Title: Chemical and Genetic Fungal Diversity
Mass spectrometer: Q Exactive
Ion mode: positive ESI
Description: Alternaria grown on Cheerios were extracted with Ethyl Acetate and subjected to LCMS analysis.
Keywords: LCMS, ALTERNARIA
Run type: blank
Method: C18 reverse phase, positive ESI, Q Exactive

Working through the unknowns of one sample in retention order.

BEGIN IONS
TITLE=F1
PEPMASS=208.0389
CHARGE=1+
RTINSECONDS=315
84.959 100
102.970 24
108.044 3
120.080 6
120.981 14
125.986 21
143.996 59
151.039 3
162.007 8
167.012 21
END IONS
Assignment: Likely calcium adduct ion: CaC7H10N3O2+. This scan alone may not settle the call.

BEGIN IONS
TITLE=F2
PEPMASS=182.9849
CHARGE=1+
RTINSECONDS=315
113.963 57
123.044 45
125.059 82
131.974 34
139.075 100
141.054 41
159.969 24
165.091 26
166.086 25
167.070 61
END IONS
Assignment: Likely iron adduct ion: FeC5H7N2O2+.

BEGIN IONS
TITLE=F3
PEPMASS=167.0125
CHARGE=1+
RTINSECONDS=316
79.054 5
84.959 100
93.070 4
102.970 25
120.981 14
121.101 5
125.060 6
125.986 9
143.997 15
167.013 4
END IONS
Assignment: Likely inorganic or metal-containing ion.

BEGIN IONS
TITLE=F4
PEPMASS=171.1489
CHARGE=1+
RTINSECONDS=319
72.044 42 C3H6NO+ (loss of C6H13N)
83.085 12 C6H11+ (loss of C3H8N2O)
84.044 10 C4H6NO+ (loss of C5H13N)
89.071 71 C3H9N2O+ (loss of C6H10)
100.112 47 C6H14N+ (loss of C3H5NO)
130.049 12
142.146 20
148.018 14
148.977 26
171.149 100 precursor
END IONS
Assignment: Ion C9H19N2O+, likely [M+H]+ of C9H18N2O; structure open.

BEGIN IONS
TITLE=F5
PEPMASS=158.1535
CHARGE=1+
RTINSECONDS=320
70.065 11 C4H8N+ (loss of C5H12O)
72.081 19 C4H10N+ (loss of C5H10O)
86.096 10 C5H12N+ (loss of C4H8O)
90.976 14
95.085 16 C7H11+ (loss of C2H9NO)
97.065 17
102.091 30 C5H12NO+ (loss of C4H8)
112.075 13
112.112 22 C7H14N+ (loss of C2H6O)
158.154 100 precursor
END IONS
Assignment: Ion C9H20NO+, likely [M+H]+ of C9H19NO; structure open.

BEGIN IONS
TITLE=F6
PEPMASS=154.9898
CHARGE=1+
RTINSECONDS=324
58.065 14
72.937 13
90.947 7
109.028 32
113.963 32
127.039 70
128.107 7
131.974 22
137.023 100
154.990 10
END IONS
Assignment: Likely iron adduct ion: FeC4H7N2O+. This scan alone may not settle the call.

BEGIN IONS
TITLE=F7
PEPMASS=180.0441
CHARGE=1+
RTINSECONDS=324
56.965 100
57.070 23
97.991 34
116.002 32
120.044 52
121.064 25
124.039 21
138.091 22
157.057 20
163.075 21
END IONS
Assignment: Likely calcium adduct ion: CaC6H10N3O+. This scan alone may not settle the call.

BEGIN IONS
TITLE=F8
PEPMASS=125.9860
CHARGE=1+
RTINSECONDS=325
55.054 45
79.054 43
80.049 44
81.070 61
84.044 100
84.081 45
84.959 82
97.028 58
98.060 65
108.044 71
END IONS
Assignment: Unknown.

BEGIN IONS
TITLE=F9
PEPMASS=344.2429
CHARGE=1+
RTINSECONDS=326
81.070 9 C6H9+
102.091 87 C5H12NO+
109.101 33 C8H13+
123.044 24 C7H7O2+
123.117 23 C9H15+
130.087 8 C6H12NO2+
145.101 8 C11H13+
244.153 27 C12H22NO4+
258.064 9
344.244 100 precursor
END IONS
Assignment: Tentative composition C18H34NO5+.

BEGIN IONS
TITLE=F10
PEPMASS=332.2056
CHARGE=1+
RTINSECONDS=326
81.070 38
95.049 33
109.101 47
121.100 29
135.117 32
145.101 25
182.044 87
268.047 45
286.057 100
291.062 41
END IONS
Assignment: By mass alone: 145.101 C11H13+, 135.117 C10H15+, 121.100 C9H13+, 109.101 C8H13+, 95.049 C6H7O+, 81.070 C6H9+.

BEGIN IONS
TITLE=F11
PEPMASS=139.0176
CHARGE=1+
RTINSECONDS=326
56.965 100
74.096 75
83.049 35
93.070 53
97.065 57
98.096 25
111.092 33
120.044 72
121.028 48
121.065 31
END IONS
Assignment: Likely calcium adduct ion: CaC4H7N2O+. This scan alone may not settle the call.

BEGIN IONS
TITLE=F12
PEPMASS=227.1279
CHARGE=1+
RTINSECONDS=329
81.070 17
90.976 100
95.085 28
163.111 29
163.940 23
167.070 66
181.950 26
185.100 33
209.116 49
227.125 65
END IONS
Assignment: Mass differences fit H2O to 209.116, CH2O2 + H2O to 163.111, C5H8O4 to 95.085, C6H10O4 to 81.070. By mass alone: 163.111 C11H15O+, 95.085 C7H11+, 81.070 C6H9+.

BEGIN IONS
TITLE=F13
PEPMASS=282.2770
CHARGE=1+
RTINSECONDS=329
57.070 20 C4H9+
69.070 31 C5H9+
71.085 17 C5H11+
81.070 27 C6H9+
83.085 28 C6H11+
95.085 25 C7H11+
97.101 22 C7H13+
242.076 100
260.086 44
282.278 71 precursor
END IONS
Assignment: Composition C18H36NO+; not identified further. Likely class: Fatty Acyls.

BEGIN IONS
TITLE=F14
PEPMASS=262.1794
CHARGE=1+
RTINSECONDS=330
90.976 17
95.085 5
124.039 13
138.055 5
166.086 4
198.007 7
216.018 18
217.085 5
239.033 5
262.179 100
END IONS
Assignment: Composition C16H24NO2+; not identified further. This scan alone may not settle the call.

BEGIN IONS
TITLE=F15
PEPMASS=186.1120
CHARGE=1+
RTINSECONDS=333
57.070 84 C4H9+
67.054 29 C5H7+
81.070 100 C6H9+
85.028 45 C4H5O2+
93.070 25 C7H9+ (loss of C2H7NO3)
102.055 74 C4H8NO2+ (loss of C5H8O)
102.091 77 C5H12NO+ (loss of C4H4O2)
121.101 86
123.117 35
167.106 55
END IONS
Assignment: Ion C9H16NO3+, likely [M+H]+ of C9H15NO3; structure open. This scan alone may not settle the call.
Chance of each structure for C9H15NO3 [M+H]+: CC(=O)CC(=O)NC(=O)CC(C)C (in silico) 0.06; 2-methyl-N-(3-oxobutanoyl)butanamide, CCC(C)C(=O)NC(=O)CC(C)=O 0.05; N-(3-oxobutanoyl)pentanamide, CCCCC(=O)NC(=O)CC(C)=O 0.04; none of these 0.85

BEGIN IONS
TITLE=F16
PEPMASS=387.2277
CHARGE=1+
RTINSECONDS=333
61.993 4
70.948 4
74.096 100 C4H12N+
214.107 8 C10H16NO4+
247.167 22
268.096 94
269.099 5
286.106 45 C16H16NO4+
314.139 14 C18H20NO4+ (loss of C4H11N)
347.052 4
END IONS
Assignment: Ion C22H31N2O4+, likely [M+H]+ of C22H30N2O4; structure open.

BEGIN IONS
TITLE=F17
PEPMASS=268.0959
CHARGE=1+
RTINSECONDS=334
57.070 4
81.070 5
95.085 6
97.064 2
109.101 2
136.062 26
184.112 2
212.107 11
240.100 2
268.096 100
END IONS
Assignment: Tentative composition C16H14NO3+. This scan alone may not settle the call.

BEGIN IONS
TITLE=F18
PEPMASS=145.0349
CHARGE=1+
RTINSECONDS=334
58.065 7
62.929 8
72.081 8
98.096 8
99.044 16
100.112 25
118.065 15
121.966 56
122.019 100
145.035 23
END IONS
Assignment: By mass alone: 99.044 C5H7O2+.

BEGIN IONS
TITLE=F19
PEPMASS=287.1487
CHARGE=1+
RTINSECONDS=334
69.033 7 C4H5O+
113.059 100 C6H9O2+
114.063 3
165.054 2
268.096 39
269.101 13
END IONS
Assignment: Tentatively C=C(C)C(=O)OCCOCCOCCOC(=O)C(=C)C (C14H22O6, [M+H]+). Likely class: Carboxylic acids and derivatives.
Chance of each structure for C14H22O6 [M+H]+: C=C(C)C(=O)OCCOCCOCCOC(=O)C(=C)C 0.68; none of these 0.32

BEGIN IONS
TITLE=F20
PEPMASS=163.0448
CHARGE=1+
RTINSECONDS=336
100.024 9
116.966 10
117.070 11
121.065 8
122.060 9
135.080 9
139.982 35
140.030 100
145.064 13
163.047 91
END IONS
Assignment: By mass alone: 117.070 C9H9+.

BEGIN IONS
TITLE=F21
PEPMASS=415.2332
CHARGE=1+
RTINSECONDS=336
58.065 100 C3H8N+
86.096 12 C5H12N+
119.085 28 C9H11+
132.081 11 C9H10N+
200.091 11 C9H14NO4+
214.108 26 C10H16NO4+
256.179 16 C16H22N3+
312.170 51 C18H22N3O2+
330.180 10 C18H24N3O3+ (loss of C4H7NO)
398.269 11
END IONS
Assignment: Tentatively Tentoxin, CC(C)CC1NC(=O)C(C)N(C)C(=O)CNC(=O)C(=Cc2ccccc2)N(C)C1=O or a related isomer (C22H30N4O4, [M+H]+). Likely class: Carboxylic acids and derivatives.
Chance of each structure for C22H30N4O4 [M+H]+: Tentoxin, CC(C)CC1NC(=O)C(C)N(C)C(=O)CNC(=O)C(=Cc2ccccc2)N(C)C1=O 0.68; CC(C)CC1NC(=O)C(=Cc2ccccc2)N(C)C(=O)CNC(=O)C(C)N(C)C1=O 0.03; none of these 0.29

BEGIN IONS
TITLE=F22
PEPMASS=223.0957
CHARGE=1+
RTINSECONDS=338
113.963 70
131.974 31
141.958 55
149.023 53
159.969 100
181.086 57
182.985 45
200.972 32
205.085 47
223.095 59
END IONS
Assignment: Ion C12H15O4+, likely [M+H]+ of C12H14O4; structure open. Much of the strong signal is not assigned to this ion.

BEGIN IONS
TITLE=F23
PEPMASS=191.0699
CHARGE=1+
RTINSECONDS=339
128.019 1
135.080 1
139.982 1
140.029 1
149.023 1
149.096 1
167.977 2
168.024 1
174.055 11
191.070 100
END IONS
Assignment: Tentative composition C11H11O3+. May be an in-source fragment.

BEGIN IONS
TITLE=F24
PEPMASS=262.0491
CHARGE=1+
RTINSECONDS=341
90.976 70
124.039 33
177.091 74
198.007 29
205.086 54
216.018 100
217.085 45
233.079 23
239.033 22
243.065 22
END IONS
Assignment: Likely calcium adduct ion: CaC7H15N4O2Cl+.

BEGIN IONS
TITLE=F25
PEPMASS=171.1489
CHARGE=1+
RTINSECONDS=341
72.044 38 C3H6NO+ (loss of C6H13N)
83.085 12 C6H11+ (loss of C3H8N2O)
84.044 9 C4H6NO+ (loss of C5H13N)
89.071 67 C3H9N2O+ (loss of C6H10)
100.112 52 C6H14N+ (loss of C3H5NO)
130.050 12
142.146 20
148.018 7
148.977 20
171.149 100 precursor
END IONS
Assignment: Ion C9H19N2O+, likely [M+H]+ of C9H18N2O; structure open.

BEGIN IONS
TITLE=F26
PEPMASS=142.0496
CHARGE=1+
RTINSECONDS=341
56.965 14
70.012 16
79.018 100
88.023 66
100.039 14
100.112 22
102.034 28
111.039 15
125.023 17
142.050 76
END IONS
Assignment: Tentative composition C6H8NO3+.

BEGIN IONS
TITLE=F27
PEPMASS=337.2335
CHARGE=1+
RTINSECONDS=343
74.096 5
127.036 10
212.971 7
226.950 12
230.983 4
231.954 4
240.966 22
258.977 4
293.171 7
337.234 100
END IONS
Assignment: Tentative composition C18H34NaO4+.

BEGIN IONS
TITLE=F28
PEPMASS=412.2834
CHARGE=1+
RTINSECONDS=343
69.954 11
170.117 17 C9H16NO2+
182.117 67 C10H16NO2+
213.163 13 C16H21+
214.107 100
224.164 9 C13H22NO2+
225.164 11 C17H21+
384.287 10
394.273 27 C26H36NO2+ (loss of H2O)
412.284 73 precursor
END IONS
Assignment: Composition C26H38NO3+; not identified further. Likely class: Prenol lipids.

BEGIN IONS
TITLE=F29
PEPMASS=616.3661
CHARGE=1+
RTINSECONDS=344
100.112 8 C6H14N+
118.913 2
166.122 3 C10H16NO+
194.118 2
301.190 3 C18H25N2O2+
310.174 2
360.224 17
361.226 2
588.374 8
616.366 100 precursor
END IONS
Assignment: Ion C30H51N5NaO7+, likely [M+Na]+ of C30H51N5O7; structure open.
Chance of each structure for C30H51N5O7 [M+Na]+: Trichodestruxin C, CC(C)CC1OC(=O)CCNC(=O)C(C)N(C)C(=O)C(C(C)C)N(C)C(=O)C(C(C)C)NC(=O)C2C(C)CCN2C1=O 0.09; CC(C)CC1OC(=O)CCNC(=O)C(C)N(C)C(=O)C(C(C)C)N(C)C(=O)C(C)(C(C)C)NC(=O)C2CCCN2C1=O 0.09; CCCCC1OC(=O)CCNC(=O)C(C)N(C)C(=O)C(C(C)C)N(C)C(=O)C(C(C)CC)NC(=O)C2CCCN2C1=O (in silico) 0.06; CCCC1OC(=O)CCNC(=O)C(C)N(C)C(=O)C(C(C)C)N(C)C(=O)C(C(C)CC)NC(=O)C2CCCCN2C1=O (in silico) 0.03; CCCC1OC(=O)CCNC(=O)C(C)N(C)C(=O)C(C(C)C)N(C)C(=O)C(C(C)CC)NC(=O)C2C(C)CCN2C1=O (in silico) 0.03; none of these 0.70

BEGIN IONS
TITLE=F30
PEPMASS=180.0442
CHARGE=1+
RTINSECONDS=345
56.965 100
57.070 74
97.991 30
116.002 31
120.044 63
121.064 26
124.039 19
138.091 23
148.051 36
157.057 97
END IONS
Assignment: Likely calcium adduct ion: CaC6H10N3O+. This scan alone may not settle the call.

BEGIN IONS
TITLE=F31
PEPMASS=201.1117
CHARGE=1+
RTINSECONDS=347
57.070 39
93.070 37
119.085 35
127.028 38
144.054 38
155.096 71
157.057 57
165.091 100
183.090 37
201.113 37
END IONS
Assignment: Mass differences fit 2 H2O to 165.091. By mass alone: 93.070 C7H9+, 57.070 C4H9+.

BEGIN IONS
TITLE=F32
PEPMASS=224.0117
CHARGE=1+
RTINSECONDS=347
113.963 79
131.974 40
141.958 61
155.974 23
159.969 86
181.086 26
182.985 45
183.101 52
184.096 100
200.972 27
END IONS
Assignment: Likely iron adduct ion: FeC7H10N3O2+.

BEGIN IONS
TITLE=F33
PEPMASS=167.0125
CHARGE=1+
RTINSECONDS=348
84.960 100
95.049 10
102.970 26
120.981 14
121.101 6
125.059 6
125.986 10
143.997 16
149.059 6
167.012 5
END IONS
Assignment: Likely calcium adduct ion: CaC5H7N2O2+. This scan alone may not settle the call.

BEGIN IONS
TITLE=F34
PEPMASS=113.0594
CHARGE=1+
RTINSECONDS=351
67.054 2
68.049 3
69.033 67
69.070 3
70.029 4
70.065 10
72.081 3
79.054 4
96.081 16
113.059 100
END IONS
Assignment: By mass alone: 79.054 C6H7+, 70.029 C3H4NO+, 69.033 C4H5O+.
